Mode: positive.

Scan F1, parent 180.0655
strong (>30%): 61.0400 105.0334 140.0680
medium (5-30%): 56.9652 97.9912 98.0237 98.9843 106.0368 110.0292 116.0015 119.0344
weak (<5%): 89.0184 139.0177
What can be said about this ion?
Likely Hippuric acid, O=C(O)CNC(=O)c1ccccc1 (C9H9NO3, [M+H]+). Much of the strong signal is not assigned to this ion. RT 2.3 min.

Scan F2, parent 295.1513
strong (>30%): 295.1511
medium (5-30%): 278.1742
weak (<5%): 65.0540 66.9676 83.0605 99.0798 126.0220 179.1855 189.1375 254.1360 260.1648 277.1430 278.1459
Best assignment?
Ion formula C14H24NaO5+; adduct and structure open. This ion alone may not settle the call. RT 2.6 min.

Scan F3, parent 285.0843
strong (>30%): 164.0705 [C9H10NO2+] 244.0271
medium (5-30%): 163.0627 165.0748 245.0301 285.0843 [C13H14N2NaO4+ precursor]
weak (<5%): 61.0401
What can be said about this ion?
Likely formula C13H14N2O4 ([M+Na]+, ion C13H14N2NaO4+). This ion alone may not settle the call. RT 1.8 min.

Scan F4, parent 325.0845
strong (>30%): 162.0548 [C9H8NO2+] 285.0839
medium (5-30%): 61.0400 122.0268 [C3H8NO2S+] 134.0597 [C8H8NO+] 163.0586 186.0524 325.0822 [C14H17N2O5S+ precursor]
weak (<5%): 130.0494 [C5H8NO3+]
Best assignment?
Likely formula C14H16N2O5S ([M+H]+, ion C14H17N2O5S+). A better scan would help confirm this. RT 1.7 min.

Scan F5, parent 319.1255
strong (>30%): 319.1258 [C14H20N2NaO5+ precursor]
medium (5-30%): 231.0539 231.1103 [C11H16N2NaO2+ loss of C3H4O3]
weak (<5%): 61.0399 81.0702 122.0261 131.0691 139.0751 [C8H11O2+] 168.9094 232.0945 [C11H15NNaO3+ loss of C3H5NO2] 254.0700 259.0861 273.0755 277.0973 301.1156 [C14H18N2NaO4+ loss of H2O]
Which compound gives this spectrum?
Tentative composition C14H20N2NaO5+. RT 2.2 min.

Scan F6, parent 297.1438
strong (>30%): 297.1439 [C14H21N2O5+ precursor]
medium (5-30%): 61.0400 84.0810 [C5H10N+] 126.0548 [C6H8NO2+] 130.0860 [C6H12NO2+] 144.0443 [C9H6NO+] 172.0968 [C8H14NO3+] 192.1015 [C11H14NO2+]
weak (<5%): 59.0608 [C2H7N2+] 83.0217 86.0965 [C5H12N+] 126.0911 [C7H12NO+] 162.0550 [C9H8NO2+] 193.1051 255.1023
What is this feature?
Likely formula C14H20N2O5 ([M+H]+, ion C14H21N2O5+). Class: Carboxylic acids and derivatives. A better scan would help confirm this. RT 1.4 min.
Possible structures (probability): CC(=O)NC(CCCCn1ccc(=O)c(O)c1C)C(=O)O as [M+H]+ (in silico) (0.06) | CC(=O)NC(CCCC[n+]1cc(O)cc(CO)c1)C(=O)O as [M]+ (0.06) | CC(=O)NC(CCCCn1cc(O)c(=O)cc1C)C(=O)O as [M+H]+ (in silico) (0.05) | none of these (0.83)

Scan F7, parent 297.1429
strong (>30%): 297.1431 [C14H21N2O5+ precursor]
medium (5-30%): 84.0810 [C5H10N+] 126.0217 126.0548 [C6H8NO2+] 130.0858 [C6H12NO2+] 238.1108 255.1336 [C12H19N2O4+ loss of C2H2O]
weak (<5%): 61.0400 85.1008 [C6H13+] 86.0963 [C5H12N+] 88.0391 [C3H6NO2+] 91.0544 [C7H7+] 94.0780 95.8663 99.0433 [C5H7O2+] 110.0966 [C7H12N+] 113.0959 [C7H13O+] 115.9860 120.0110 120.0808 [C8H10N+] 126.0909 [C7H12NO+] 128.0701 [C6H10NO2+] 130.0495 [C5H8NO3+] 133.1122 148.0386 [C8H6NO2+] 167.0636 169.0784 175.0858 [C10H11N2O+] 192.1017 [C11H14NO2+] 225.0712
Best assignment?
Likely formula C14H20N2O5 ([M+H]+, ion C14H21N2O5+). A better scan would help confirm this. RT 2.3 min.
Possible structures (probability): CC(=O)NC(CCCCn1ccc(=O)c(O)c1C)C(=O)O as [M+H]+ (in silico) (0.05) | CC(=O)NC(CCCC[n+]1cc(O)cc(CO)c1)C(=O)O as [M]+ (0.05) | CC(=O)NC(CCCCn1cc(O)c(=O)cc1C)C(=O)O as [M+H]+ (in silico) (0.04) | none of these (0.86)

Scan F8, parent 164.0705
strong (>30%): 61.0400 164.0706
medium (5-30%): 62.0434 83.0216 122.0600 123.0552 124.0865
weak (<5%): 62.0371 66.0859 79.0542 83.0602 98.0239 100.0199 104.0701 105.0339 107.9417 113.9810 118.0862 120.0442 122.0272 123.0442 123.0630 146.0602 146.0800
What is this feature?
Likely formula C9H9NO2 ([M+H]+, ion C9H10NO2+). RT 1.7 min.

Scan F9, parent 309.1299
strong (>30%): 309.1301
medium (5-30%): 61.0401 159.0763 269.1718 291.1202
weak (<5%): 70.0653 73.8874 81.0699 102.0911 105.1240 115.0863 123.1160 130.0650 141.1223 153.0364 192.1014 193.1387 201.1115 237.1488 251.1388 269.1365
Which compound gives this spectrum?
Precursor loses H2O to 291.1202. Low-mass fragments fit 159.0763 C6H11N2O3+, 123.1160 C9H15+, 115.0863 C5H11N2O+, 102.0911 C5H12NO+, 81.0699 C6H9+, 70.0653 C4H8N+. Possible markers: 70.0653 (proline immonium). RT 2.1 min.

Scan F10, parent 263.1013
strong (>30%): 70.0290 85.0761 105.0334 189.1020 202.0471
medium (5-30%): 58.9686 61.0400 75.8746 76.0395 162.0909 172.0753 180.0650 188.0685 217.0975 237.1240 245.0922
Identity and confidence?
Ranked ion formulas (unconfirmed): C13H15N2O4+, score 0.83. The first would be C13H14N2O4 as [M+H]+. Assuming C13H15N2O4+: fragments: 245.0922 C13H13N2O3+, 217.0975 C12H13N2O2+, 189.1020 C11H13N2O+, 180.0650 C9H10NO3+, 172.0753 C11H10NO+, 162.0909 C10H12NO+, 105.0334 C7H5O+, 85.0761 C4H9N2+, 76.0395 C2H6NO2+, 70.0290 C3H4NO+. Precursor loses C2H2O3 to 189.1020. RT 1.4 min.

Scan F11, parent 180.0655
strong (>30%): 61.0400 105.0334 [C7H5O+ benzoyl]
medium (5-30%): 56.9652 94.0651 [C6H8N+ loss of C3H2O3] 106.0368 120.0445 [C7H6NO+ from *NC(=O)c1ccccc1] 135.0914 163.0864 180.0654 [C9H10NO3+ precursor]
weak (<5%): 97.9912 119.0344 137.1073 138.0546 161.1072
What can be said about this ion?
Likely Hippuric acid, O=C(O)CNC(=O)c1ccccc1 (C9H9NO3, [M+H]+). RT 1.8 min.
Possible structures for C9H9NO3 [M+H]+ (probability): Hippuric acid, O=C(O)CNC(=O)c1ccccc1 (0.85) | none of these (0.15)

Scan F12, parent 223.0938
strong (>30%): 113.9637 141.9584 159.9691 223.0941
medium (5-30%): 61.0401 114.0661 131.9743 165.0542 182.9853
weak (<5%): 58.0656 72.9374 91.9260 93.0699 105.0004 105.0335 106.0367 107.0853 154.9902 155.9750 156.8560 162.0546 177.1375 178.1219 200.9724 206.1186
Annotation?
Tentative composition C10H16NaO4+. The call may need more than this one scan. Much of the strong signal is not assigned to this ion. RT 2.2 min.

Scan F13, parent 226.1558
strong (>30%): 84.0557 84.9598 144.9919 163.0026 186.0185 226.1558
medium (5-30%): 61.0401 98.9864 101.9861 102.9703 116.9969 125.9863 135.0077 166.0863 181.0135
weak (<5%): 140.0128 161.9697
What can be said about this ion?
Tentative composition C11H20N3O2+. A better scan would help confirm this. Much of the strong signal is not assigned to this ion. RT 2.3 min.

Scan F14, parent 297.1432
strong (>30%): 150.0913 [C9H12NO+] 255.0739 255.1335 [C12H19N2O4+ loss of C2H2O] 297.1437 [C14H21N2O5+ precursor]
medium (5-30%): 61.0401 84.0808 [C5H10N+] 126.0548 [C6H8NO2+] 126.0912 [C7H12NO+] 130.0859 [C6H12NO2+] 151.0948 167.0641 192.1018 [C11H14NO2+] 209.1285 [C11H17N2O2+ loss of C3H4O3] 213.1228 [C10H17N2O3+ loss of C4H4O2] 237.1244 256.0771 256.1377
weak (<5%): 167.1180 [C9H15N2O+] 195.1123 [C10H15N2O2+] 219.1135
Annotation?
Tentative composition C14H21N2O5+. RT 2.1 min.

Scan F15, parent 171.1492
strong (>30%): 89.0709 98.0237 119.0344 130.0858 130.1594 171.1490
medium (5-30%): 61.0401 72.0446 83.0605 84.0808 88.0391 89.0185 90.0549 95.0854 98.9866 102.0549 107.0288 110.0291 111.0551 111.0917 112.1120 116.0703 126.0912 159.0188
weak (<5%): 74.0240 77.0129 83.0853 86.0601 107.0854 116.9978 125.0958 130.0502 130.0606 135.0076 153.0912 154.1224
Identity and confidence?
Tentative composition C9H19N2O+. A better scan would help confirm this. Much of the strong signal is not assigned to this ion. RT 1.6 min.

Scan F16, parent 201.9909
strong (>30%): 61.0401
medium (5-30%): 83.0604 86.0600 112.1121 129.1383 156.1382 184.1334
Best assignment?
Not annotated. RT 2.5 min.

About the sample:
Source: Rattus norvegicus
MS platform: Q Exactive
Preparation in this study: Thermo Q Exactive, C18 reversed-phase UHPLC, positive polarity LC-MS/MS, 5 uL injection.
Study design: Rat plasma and urine were profiled by untargeted LC-MS/MS to study gut microbiome metabolites that are cleared by renal organic anion transporters. The runs include plasma and urine samples from rats, blanks, standard mixes, resuspension solvent and wash runs.
Sample metadata: method: C18 RP-UHPLC, Q Exactive, positive mode; material: urine
Keywords: Urine, Plasma, metabolomics
